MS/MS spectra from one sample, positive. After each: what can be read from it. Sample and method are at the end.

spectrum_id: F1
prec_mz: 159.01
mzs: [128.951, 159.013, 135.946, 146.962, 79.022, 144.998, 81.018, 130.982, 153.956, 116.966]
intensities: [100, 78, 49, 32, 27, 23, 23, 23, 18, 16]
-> Reads as inorganic or metal-containing ion. (p = 0.80). Elutes at 0.7 min.

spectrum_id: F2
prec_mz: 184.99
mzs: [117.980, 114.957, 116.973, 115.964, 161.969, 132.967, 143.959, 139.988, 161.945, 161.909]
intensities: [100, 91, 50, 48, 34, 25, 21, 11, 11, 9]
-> Reads as inorganic or metal-containing ion. (p = 0.80). Elutes at 0.5 min.

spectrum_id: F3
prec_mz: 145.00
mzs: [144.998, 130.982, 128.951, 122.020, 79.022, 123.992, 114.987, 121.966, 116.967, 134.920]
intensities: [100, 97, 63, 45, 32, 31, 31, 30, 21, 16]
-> Reads as inorganic or metal-containing ion. (p = 0.80). Elutes at 0.6 min.

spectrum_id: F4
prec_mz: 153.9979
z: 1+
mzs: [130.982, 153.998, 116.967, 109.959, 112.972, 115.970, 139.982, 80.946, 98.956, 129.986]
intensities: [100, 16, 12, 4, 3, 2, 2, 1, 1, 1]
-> Reads as inorganic or metal-containing ion. (p = 0.80). Elutes at 0.5 min.

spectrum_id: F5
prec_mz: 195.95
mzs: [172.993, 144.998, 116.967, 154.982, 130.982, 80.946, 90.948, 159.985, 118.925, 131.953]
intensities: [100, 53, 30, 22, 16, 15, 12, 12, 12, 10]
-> Reads as inorganic or metal-containing ion. This scan alone may not settle the call. (p = 0.68). Elutes at 0.7 min.

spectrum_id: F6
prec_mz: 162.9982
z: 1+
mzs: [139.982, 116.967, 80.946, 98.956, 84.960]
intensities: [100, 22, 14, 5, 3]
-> Reads as inorganic or metal-containing ion. (p = 0.80). Elutes at 0.4 min.

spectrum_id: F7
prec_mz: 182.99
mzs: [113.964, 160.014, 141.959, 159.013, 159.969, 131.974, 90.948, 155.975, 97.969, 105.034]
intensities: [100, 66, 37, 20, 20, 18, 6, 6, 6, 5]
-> Reads as inorganic or metal-containing ion. (p = 0.80). Elutes at 0.6 min.

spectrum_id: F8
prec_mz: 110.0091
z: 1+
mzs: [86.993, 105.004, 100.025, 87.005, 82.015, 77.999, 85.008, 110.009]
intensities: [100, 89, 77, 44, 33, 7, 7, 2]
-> Probably not a sample metabolite as such: magnesium adduct ion, MgC3H4NO2+. This scan alone may not settle the call. (p = 0.91). Elutes at 0.5 min.

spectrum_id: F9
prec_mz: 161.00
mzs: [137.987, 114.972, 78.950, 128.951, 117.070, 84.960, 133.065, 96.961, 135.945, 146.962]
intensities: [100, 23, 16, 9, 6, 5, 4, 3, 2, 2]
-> Reads as inorganic or metal-containing ion. (p = 0.80). Elutes at 0.5 min.

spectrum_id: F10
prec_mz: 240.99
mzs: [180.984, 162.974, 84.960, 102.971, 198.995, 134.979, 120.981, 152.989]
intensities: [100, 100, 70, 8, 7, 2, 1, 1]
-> Reads as inorganic or metal-containing ion. (p = 0.80). Elutes at 0.5 min.

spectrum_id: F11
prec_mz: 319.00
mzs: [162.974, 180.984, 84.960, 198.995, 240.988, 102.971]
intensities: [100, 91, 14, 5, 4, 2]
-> Reads as inorganic or metal-containing ion. (p = 0.80). Elutes at 0.6 min.

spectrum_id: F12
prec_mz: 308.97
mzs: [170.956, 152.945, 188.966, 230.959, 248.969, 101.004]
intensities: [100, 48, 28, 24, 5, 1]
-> Reads as inorganic or metal-containing ion. (p = 0.80). Elutes at 0.6 min.

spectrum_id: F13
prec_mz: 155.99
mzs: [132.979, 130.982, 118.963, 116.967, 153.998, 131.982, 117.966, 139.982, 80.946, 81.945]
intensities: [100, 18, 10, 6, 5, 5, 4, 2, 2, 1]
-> Reads as inorganic or metal-containing ion. (p = 0.80). Elutes at 0.7 min.

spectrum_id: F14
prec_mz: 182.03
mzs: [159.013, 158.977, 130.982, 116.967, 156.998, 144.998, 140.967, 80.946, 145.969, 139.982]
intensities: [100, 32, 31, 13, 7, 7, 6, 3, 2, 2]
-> Reads as inorganic or metal-containing ion. This scan alone may not settle the call. (p = 0.53). Elutes at 0.7 min.

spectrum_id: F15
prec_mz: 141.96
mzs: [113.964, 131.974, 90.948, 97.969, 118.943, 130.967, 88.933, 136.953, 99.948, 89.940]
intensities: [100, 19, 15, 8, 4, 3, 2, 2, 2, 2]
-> Reads as inorganic or metal-containing ion. (p = 0.80). Elutes at 0.6 min.

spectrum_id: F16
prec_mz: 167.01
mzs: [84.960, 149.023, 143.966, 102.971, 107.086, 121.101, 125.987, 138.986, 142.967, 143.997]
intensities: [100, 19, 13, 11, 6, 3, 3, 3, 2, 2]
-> Reads as inorganic or metal-containing ion. (p = 0.80). Elutes at 0.4 min.

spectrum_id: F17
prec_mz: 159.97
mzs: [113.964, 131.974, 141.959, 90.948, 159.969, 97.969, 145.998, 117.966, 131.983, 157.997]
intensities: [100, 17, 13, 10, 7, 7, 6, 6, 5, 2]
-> Reads as inorganic or metal-containing ion. (p = 0.80). Elutes at 0.6 min.

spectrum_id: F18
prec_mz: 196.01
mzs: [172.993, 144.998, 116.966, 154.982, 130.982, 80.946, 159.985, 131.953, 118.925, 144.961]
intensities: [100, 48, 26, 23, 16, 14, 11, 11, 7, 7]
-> Reads as inorganic or metal-containing ion. (p = 0.80). Elutes at 0.6 min.

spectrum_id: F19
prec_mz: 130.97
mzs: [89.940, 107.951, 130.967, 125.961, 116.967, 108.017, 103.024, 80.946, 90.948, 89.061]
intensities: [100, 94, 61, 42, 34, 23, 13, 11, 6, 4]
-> Reads as inorganic or metal-containing ion. (p = 0.80). Elutes at 0.5 min.

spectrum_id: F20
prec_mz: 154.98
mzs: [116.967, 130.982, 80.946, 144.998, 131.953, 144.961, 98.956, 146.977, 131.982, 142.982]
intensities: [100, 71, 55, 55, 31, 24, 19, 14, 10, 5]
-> Reads as inorganic or metal-containing ion. (p = 0.80). Elutes at 0.6 min.

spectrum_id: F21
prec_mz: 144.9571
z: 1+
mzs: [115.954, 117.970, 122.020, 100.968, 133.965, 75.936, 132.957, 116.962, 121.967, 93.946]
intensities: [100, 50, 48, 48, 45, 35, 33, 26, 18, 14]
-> Reads as inorganic or metal-containing ion. (p = 0.80). Elutes at 0.5 min.

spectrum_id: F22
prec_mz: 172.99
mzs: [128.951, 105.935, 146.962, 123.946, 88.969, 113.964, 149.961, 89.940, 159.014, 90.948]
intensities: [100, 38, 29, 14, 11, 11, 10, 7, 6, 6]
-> Reads as inorganic or metal-containing ion. (p = 0.80). Elutes at 0.6 min.

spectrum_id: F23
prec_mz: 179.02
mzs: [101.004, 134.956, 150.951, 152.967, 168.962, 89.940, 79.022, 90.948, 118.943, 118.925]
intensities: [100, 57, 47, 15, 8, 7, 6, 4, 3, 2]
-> Reads as inorganic or metal-containing ion. (p = 0.80). Elutes at 0.6 min.

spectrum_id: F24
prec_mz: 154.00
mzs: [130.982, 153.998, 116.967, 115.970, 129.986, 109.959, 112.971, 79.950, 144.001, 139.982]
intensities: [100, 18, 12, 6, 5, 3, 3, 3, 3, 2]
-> Reads as inorganic or metal-containing ion. (p = 0.80). Elutes at 0.6 min.

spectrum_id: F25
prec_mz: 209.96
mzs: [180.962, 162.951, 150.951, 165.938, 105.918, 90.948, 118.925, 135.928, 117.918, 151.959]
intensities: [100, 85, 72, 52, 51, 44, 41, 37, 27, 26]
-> Reads as inorganic or metal-containing ion. (p = 0.80). Elutes at 0.6 min.

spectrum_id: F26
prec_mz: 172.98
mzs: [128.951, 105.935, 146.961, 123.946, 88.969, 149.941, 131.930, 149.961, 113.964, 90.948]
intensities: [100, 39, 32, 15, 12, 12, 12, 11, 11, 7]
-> Reads as inorganic or metal-containing ion. (p = 0.80). Elutes at 0.5 min.

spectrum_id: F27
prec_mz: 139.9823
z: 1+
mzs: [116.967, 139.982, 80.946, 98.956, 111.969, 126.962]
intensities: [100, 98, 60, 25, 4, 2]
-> Reads as inorganic or metal-containing ion. (p = 0.80). Elutes at 0.5 min.

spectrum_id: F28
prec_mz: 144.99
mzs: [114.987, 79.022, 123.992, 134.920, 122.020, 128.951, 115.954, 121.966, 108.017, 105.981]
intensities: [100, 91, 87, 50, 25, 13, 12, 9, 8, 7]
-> Reads as inorganic or metal-containing ion. This scan alone may not settle the call. (p = 0.78). Elutes at 0.5 min.

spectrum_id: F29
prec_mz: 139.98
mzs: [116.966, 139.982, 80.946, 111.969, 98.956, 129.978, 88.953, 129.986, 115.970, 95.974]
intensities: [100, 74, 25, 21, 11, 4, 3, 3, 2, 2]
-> Reads as inorganic or metal-containing ion. (p = 0.80). Elutes at 0.7 min.

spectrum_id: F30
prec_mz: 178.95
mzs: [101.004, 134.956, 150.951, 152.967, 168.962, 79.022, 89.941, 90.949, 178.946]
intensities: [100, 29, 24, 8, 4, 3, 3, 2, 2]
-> Reads as inorganic or metal-containing ion. (p = 0.80). Elutes at 0.5 min.

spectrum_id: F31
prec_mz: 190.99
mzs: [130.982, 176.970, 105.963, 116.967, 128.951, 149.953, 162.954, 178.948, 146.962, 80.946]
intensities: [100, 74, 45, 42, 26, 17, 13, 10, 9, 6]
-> Reads as inorganic or metal-containing ion. (p = 0.80). Elutes at 0.6 min.

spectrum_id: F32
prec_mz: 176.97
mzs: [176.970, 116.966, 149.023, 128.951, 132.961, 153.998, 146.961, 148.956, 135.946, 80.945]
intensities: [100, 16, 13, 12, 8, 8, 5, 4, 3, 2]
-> Reads as inorganic or metal-containing ion. (p = 0.80). Elutes at 0.7 min.

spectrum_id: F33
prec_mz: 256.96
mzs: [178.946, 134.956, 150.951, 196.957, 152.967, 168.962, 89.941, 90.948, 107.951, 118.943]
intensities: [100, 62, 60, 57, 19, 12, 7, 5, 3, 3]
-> Reads as inorganic or metal-containing ion. (p = 0.80). Elutes at 0.5 min.

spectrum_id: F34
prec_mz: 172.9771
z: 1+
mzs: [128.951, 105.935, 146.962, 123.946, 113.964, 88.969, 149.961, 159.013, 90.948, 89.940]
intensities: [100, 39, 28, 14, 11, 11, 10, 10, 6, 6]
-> Reads as inorganic or metal-containing ion. (p = 0.80). Elutes at 0.6 min.

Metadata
Instrument: Q Exactive
Study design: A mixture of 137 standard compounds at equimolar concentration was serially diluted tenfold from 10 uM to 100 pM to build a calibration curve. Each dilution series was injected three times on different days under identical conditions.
This injection: run type: standard; method: Q Exactive; material: mixture of 137 standard compounds; dose: 1 nM
Study: 137 Standarts QE No Background
Keywords: Calibration Curve, 137 Standards
